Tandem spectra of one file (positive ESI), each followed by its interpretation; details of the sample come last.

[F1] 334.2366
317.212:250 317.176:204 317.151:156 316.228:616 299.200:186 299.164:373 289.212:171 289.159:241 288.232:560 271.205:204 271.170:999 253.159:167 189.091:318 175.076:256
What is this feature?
Mass differences fit H2O + NH3 to 299.200, CH2O2 to 288.232. Formula candidates: C20H32NO3+ (score 0.91, explains 58%). The first would be C20H31NO3 as [M+H]+. If C20H32NO3+: fragments: 317.212 C20H29O3+, 316.228 C20H30NO2+, 299.200 C20H27O2+, 288.232 C19H30NO+, 271.205 C19H27O+, 271.170 C18H23O2+, 253.159 C18H21O+, 189.091 C12H13O2+, 175.076 C11H11O2+. It comes off at 3.9 min.

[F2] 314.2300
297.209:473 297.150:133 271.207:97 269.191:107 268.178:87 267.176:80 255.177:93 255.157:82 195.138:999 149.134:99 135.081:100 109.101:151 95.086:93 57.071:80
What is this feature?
Likely formula C17H28O4 ([M+NH4]+, ion C17H32NO4+). Estimated probability 0.83. It comes off at 4.5 min.
Peak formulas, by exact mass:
  57.071: C4H9+
  95.086: C7H11+
  109.101: C8H13+
  135.081: C9H11O+
  149.134: C11H17+
  195.138: C12H19O2+

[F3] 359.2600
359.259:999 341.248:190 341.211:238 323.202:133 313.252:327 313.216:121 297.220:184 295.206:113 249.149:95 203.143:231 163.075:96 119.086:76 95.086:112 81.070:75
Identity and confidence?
Tentative composition C23H35O3+. Estimated probability 0.52. It comes off at 4.4 min.
Peak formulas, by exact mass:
  81.070: C6H9+
  95.086: C7H11+
  119.086: C9H11+
  163.075: C10H11O2+
  203.143: C14H19O+
  249.149: C15H21O3+
  295.206: C21H27O+ (loss of C2H8O2)
  297.220: C21H29O+ (loss of C2H6O2)
  313.216: C21H29O2+ (loss of C2H6O)
  313.252: C22H33O+ (loss of CH2O2)
  341.248: C23H33O2+ (loss of H2O)
  359.259: C23H35O3+ precursor

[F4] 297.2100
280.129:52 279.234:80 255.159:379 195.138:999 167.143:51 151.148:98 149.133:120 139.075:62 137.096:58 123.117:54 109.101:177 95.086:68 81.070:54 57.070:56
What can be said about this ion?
By mass alone: 151.148 C11H19+, 149.133 C11H17+, 123.117 C9H15+, 109.101 C8H13+, 95.086 C7H11+, 81.070 C6H9+, 57.070 C4H9+. It comes off at 4.4 min.

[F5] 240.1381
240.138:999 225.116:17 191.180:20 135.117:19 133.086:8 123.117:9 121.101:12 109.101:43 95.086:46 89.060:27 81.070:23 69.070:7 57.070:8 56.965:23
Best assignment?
Tentative composition C16H18NO+. Estimated probability 0.55. It comes off at 3.8 min.
Peak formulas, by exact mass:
  57.070: C4H9+
  69.070: C5H9+
  81.070: C6H9+
  95.086: C7H11+
  109.101: C8H13+
  121.101: C9H13+
  135.117: C10H15+
  225.116: C15H15NO+•
  240.138: C16H18NO+ precursor

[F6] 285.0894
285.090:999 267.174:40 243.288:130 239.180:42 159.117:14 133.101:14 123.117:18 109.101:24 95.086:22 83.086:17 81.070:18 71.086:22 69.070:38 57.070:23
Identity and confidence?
By mass alone: 159.117 C12H15+, 133.101 C10H13+, 123.117 C9H15+, 109.101 C8H13+, 95.086 C7H11+, 83.086 C6H11+, 81.070 C6H9+, 71.086 C5H11+, 69.070 C5H9+, 57.070 C4H9+. It comes off at 4.5 min.

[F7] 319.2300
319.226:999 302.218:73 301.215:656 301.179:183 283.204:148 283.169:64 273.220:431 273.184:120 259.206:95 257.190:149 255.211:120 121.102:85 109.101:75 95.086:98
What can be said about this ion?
By mass alone: 109.101 C8H13+, 95.086 C7H11+. It comes off at 4.1 min.

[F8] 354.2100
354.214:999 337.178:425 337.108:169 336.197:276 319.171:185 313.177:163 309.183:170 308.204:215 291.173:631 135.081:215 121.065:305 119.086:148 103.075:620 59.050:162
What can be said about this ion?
Mass differences fit CH2O2 to 308.204. By mass alone: 119.086 C9H11+, 59.050 C3H7O+. It comes off at 4.0 min.

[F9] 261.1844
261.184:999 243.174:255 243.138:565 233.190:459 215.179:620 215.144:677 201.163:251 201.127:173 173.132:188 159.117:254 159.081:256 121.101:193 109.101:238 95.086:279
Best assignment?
Likely formula C17H24O2 ([M+H]+, ion C17H25O2+). Estimated probability 0.84. It comes off at 3.9 min.
Peak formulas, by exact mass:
  95.086: C7H11+
  109.101: C8H13+
  121.101: C9H13+
  159.081: C11H11O+
  159.117: C12H15+
  173.132: C13H17+ (loss of C4H8O2)
  201.127: C14H17O+ (loss of C3H8O)
  201.163: C15H21+ (loss of C2H4O2)
  215.144: C15H19O+ (loss of C2H6O)
  215.179: C16H23+ (loss of CH2O2)
  233.190: C16H25O+ (loss of CO)
  243.174: C17H23O+ (loss of H2O)
  261.184: C17H25O2+ precursor

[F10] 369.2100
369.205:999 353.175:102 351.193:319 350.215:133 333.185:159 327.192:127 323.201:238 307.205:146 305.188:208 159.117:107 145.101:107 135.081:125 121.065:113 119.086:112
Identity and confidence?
By mass alone: 159.117 C12H15+, 145.101 C11H13+, 119.086 C9H11+. It comes off at 4.1 min.

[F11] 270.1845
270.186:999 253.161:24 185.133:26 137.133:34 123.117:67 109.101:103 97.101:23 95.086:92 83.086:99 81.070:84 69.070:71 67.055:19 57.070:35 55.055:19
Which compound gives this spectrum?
Tentative composition C18H24NO+. Estimated probability 0.78. It comes off at 4.6 min.
Peak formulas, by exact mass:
  55.055: C4H7+
  57.070: C4H9+
  67.055: C5H7+
  69.070: C5H9+
  81.070: C6H9+
  83.086: C6H11+
  95.086: C7H11+
  97.101: C7H13+
  109.101: C8H13+
  123.117: C9H15+
  137.133: C10H17+
  185.133: C14H17+ (loss of C4H7NO)
  270.186: C18H24NO+ precursor

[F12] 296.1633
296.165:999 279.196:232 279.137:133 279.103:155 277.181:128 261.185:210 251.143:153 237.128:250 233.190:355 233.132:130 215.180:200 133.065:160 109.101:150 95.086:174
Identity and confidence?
Mass differences fit NH3 to 279.137, CH3NO to 251.143. By mass alone: 109.101 C8H13+, 95.086 C7H11+. It comes off at 3.9 min.

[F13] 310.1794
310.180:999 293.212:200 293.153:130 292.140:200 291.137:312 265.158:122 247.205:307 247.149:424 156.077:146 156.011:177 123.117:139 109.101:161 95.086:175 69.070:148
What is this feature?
Mass differences fit NH3 to 293.153, CH3NO to 265.158. By mass alone: 123.117 C9H15+, 109.101 C8H13+, 95.086 C7H11+, 69.070 C5H9+. It comes off at 4.2 min.

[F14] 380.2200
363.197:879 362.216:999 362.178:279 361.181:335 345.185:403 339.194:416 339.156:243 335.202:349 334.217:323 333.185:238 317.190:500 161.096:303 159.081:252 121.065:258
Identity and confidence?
Unknown. It comes off at 4.1 min.

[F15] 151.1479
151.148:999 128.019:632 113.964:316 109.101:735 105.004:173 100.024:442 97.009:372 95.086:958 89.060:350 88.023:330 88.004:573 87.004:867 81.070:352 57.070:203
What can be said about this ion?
Composition C11H19+; not identified further. This scan alone may not settle the call. Some main peaks are unassigned, so the spectrum may be mixed. It comes off at 4.0 min.

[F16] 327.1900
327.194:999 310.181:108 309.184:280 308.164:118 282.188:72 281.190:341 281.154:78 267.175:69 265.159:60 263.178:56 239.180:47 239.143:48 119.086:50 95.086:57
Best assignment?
By mass alone: 119.086 C9H11+, 95.086 C7H11+. It comes off at 4.0 min.

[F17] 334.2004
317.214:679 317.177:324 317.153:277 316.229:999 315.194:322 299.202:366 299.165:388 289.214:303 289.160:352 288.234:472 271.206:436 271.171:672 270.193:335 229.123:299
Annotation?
Tentative composition C19H28NO4+. It comes off at 3.9 min.

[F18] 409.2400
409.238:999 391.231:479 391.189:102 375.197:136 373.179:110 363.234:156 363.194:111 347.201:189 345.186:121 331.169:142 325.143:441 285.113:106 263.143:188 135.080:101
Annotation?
Mass differences fit H2O to 391.231, CH2O2 to 363.234. It comes off at 4.1 min.

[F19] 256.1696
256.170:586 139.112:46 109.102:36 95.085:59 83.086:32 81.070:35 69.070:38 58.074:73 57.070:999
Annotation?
Tentative composition C17H22NO+. Estimated probability 0.68. It comes off at 4.3 min.
Peak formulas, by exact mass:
  57.070: C4H9+
  95.085: C7H11+
  139.112: C9H15O+
  256.170: C17H22NO+ precursor

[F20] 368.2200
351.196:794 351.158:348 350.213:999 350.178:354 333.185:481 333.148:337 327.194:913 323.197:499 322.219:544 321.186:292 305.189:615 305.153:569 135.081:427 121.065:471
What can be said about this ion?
Mass differences fit CH3NO to 323.197. Formula candidates: C23H30NO3+ (score 0.75, explains 74%). The first would be C23H29NO3 as [M+H]+. If C23H30NO3+: assigned ions: 351.196 C23H27O3+, 350.213 C23H28NO2+, 333.185 C23H25O2+, 327.194 C21H27O3+, 322.219 C22H28NO+, 321.186 C22H25O2+, 305.189 C22H25O+, 305.153 C21H21O2+, 135.081 C9H11O+, 121.065 C8H9O+. It comes off at 3.9 min.

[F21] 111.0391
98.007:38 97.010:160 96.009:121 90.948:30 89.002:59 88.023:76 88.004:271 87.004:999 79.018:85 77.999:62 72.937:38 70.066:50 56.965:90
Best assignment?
No annotation. It comes off at 4.0 min.

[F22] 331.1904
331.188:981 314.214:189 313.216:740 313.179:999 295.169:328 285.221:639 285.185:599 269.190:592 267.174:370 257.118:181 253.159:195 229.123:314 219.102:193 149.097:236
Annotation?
Likely formula C20H26O4 ([M+H]+, ion C20H27O4+). Estimated probability 0.71. It comes off at 4.1 min.
Peak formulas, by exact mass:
  149.097: C10H13O+
  219.102: C13H15O3+
  229.123: C15H17O2+
  253.159: C18H21O+ (loss of C2H6O3)
  257.118: C16H17O3+ (loss of C4H10O)
  267.174: C19H23O+ (loss of CH2O2 + H2O)
  269.190: C19H25O+ (loss of CH2O3)
  285.185: C19H25O2+ (loss of CH2O2)
  295.169: C20H23O2+ (loss of 2 H2O)
  313.179: C20H25O3+ (loss of H2O)
  331.188: C20H27O4+ precursor

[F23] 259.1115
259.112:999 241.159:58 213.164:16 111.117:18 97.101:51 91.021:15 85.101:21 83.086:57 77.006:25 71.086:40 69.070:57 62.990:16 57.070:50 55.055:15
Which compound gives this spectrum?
Tentative composition C11H19N2O3S+. Estimated probability 0.69. It comes off at 4.4 min.
Peak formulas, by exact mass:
  55.055: C4H7+
  57.070: C4H9+
  62.990: CH3OS+
  69.070: C5H9+
  71.086: C5H11+
  77.006: C2H5OS+
  83.086: C6H11+
  85.101: C6H13+
  91.021: C3H7OS+
  97.101: C7H13+
  111.117: C8H15+
  259.112: C11H19N2O3S+ precursor

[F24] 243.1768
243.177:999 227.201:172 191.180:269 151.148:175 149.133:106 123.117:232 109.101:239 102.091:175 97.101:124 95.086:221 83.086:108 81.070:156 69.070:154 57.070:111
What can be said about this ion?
Tentative composition C14H27OS+. This scan alone may not settle the call. Estimated probability 0.77. It comes off at 3.9 min.
Peak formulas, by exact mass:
  57.070: C4H9+
  69.070: C5H9+
  81.070: C6H9+
  83.086: C6H11+
  95.086: C7H11+
  97.101: C7H13+
  109.101: C8H13+
  123.117: C9H15+
  149.133: C11H17+ (loss of C3H10OS)
  151.148: C11H19+ (loss of C3H8OS)
  191.180: C14H23+ (loss of H4OS)
  243.177: C14H27OS+ precursor

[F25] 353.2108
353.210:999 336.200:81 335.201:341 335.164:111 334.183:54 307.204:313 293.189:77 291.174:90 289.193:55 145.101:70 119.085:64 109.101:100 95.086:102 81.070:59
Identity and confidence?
Likely formula C23H28O3 ([M+H]+, ion C23H29O3+). Estimated probability 0.77. It comes off at 4.3 min.
Possible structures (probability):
  0.29 CC12CCC3C(CCC4CC(=O)CCC43C)C1=CC=C2C1=CC(=O)OC1 as [M+H]+
  0.08 cannogenin, CC12CCC3C(CCC4CC(O)CCC43C=O)C1(O)CCC2C1=CC(=O)OC1 as [M+H-2H2O]+
  0.04 CC12CCC(O)CC1CCC1C2CC(=O)C2(C)C(C3=CC(=O)OC3)CCC12O as [M+H-2H2O]+
  0.59 none of these
Peak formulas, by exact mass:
  81.070: C6H9+
  95.086: C7H11+
  109.101: C8H13+
  119.085: C9H11+
  145.101: C11H13+
  291.174: C21H23O+ (loss of C2H6O2)
  293.189: C21H25O+ (loss of C2H4O2)
  335.201: C23H27O2+ (loss of H2O)
  353.210: C23H29O3+ precursor

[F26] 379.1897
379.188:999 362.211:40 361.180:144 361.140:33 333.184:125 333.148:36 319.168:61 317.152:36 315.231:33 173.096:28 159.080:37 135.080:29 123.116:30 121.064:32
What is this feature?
Mass differences fit H2O to 361.180, CH2O2 to 333.184, C2H6O to 333.148, C2H4O2 to 319.168. By mass alone: 123.116 C9H15+. Formula candidates: C16H31N2O6S+ (score 0.42, explains 78%). It comes off at 4.0 min.

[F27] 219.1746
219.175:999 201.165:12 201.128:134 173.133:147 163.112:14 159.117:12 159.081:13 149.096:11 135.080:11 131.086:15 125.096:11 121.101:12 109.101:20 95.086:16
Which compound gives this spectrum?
Likely formula C15H22O ([M+H]+, ion C15H23O+). Estimated probability 0.75. It comes off at 4.1 min.
Peak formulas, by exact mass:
  95.086: C7H11+
  109.101: C8H13+
  121.101: C9H13+ (loss of C6H10O)
  125.096: C8H13O+ (loss of C7H10)
  131.086: C10H11+ (loss of C5H12O)
  135.080: C9H11O+ (loss of C6H12)
  149.096: C10H13O+ (loss of C5H10)
  159.117: C12H15+ (loss of C3H8O)
  163.112: C11H15O+ (loss of C4H8)
  173.133: C13H17+ (loss of C2H6O)
  201.165: C15H21+ (loss of H2O)
  219.175: C15H23O+ precursor

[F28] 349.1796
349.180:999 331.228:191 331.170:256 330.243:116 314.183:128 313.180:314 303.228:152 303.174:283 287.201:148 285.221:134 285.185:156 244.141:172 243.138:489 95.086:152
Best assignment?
Tentative composition C23H25O3+. It comes off at 4.1 min.

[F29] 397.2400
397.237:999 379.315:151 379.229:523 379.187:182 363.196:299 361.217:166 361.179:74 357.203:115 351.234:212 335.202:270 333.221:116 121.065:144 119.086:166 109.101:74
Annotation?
Mass differences fit H2O to 379.229, CH2O2 to 351.234. Formula candidates: C25H33O4+ (score 0.59, explains 77%). If C25H33O4+: main product ions: 379.229 C25H31O3+, 363.196 C24H27O3+, 361.217 C25H29O2+, 351.234 C24H31O2+, 335.202 C23H27O2+, 333.221 C24H29O+, 121.065 C8H9O+, 119.086 C9H11+, 109.101 C8H13+. It comes off at 4.3 min.

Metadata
Source given for the study: environmental samples
Instrument: Q Exactive
Preparation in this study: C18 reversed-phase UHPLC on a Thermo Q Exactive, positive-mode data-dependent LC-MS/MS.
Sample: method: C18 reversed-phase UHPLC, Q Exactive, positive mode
Dataset: EMP 500 Metabolomics
Accession: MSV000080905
